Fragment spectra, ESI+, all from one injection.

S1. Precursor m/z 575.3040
{"peaks": {"503.317": [44, "C26H47O9+"], "471.270": 41, "447.232": 28, "397.221": 34, "369.189": 28, "349.234": 38, "227.126": [100, "C12H19O4+"], "205.099": [32, "C16H13+"], "189.112": [41, "C9H17O4+"], "143.069": [32, "C7H11O3+"]}}
Annotation: Best ion formula, uncertain: C28H47O12+. RT 8.0 min.

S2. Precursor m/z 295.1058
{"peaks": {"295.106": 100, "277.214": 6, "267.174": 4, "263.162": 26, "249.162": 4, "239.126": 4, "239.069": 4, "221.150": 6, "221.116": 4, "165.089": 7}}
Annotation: No confident match or formula. RT 8.8 min.

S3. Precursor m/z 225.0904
{"peaks": {"225.090": [65, "precursor"], "147.043": [32, "C9H7O2+"], "119.048": 1, "105.033": [100, "C7H5O+ benzoyl"], "68.996": 1}}
Annotation: [M+H]+ of C15H12O2, probably Dibenzoylmethane, O=C(CC(=O)c1ccccc1)c1ccccc1. Class: Linear 1,3-diarylpropanoids. RT 9.6 min.
Chance of each structure for C15H12O2 [M+H]+: Dibenzoylmethane, O=C(CC(=O)c1ccccc1)c1ccccc1, p=75% | none of these, p=25%

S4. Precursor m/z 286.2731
{"peaks": {"268.262": [100, "C17H34NO+"], "268.179": 52, "230.016": 22, "197.131": 25, "134.931": 23, "109.101": [26, "C8H13+"], "97.101": [24, "C7H13+"], "85.101": [36, "C6H13+"], "83.085": [33, "C6H11+"], "79.958": 21}}
Annotation: Ion C17H36NO2+, likely [M+H]+ of C17H35NO2; structure open. RT 10.0 min.

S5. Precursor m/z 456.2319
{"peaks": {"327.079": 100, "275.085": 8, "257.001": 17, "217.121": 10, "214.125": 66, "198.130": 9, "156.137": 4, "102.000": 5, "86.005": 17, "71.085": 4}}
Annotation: Tentative formulas, best first: C23H39NO4PS+, score 0.10. RT 10.3 min.

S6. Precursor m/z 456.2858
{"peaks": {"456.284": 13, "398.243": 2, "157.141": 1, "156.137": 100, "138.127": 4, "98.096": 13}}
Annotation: Tentative formulas, best first: C24H43NO5P+, score 0.28. Fragments with one fitting formula: 156.137 C9H18NO+, 98.096 C6H12N+. RT 10.5 min.

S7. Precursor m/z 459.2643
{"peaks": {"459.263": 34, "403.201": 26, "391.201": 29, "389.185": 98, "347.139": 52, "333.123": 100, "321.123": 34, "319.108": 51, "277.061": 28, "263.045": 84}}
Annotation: Tentative formulas, best first: C27H40O4P+, score 0.83. The first would be C27H39O4P as [M+H]+. Under C27H40O4P+: peaks explained: 403.201 C23H32O4P+, 391.201 C22H32O4P+, 389.185 C22H30O4P+, 347.139 C19H24O4P+, 333.123 C18H22O4P+, 321.123 C17H22O4P+, 319.108 C17H20O4P+, 277.061 C14H14O4P+, 263.045 C13H12O4P+. Precursor loses C4H8 to 403.201, C5H8 to 391.201. RT 10.8 min.

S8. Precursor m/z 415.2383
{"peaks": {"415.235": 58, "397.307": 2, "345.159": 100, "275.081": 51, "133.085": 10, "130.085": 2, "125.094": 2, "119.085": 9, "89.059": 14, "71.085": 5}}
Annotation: Fragments with one fitting formula: 133.085 C6H13O3+, 119.085 C9H11+, 89.059 C4H9O2+. RT 10.9 min.

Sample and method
Source given for the study: environmental samples
Acquired on: LTQ Orbitrap Elite
Material: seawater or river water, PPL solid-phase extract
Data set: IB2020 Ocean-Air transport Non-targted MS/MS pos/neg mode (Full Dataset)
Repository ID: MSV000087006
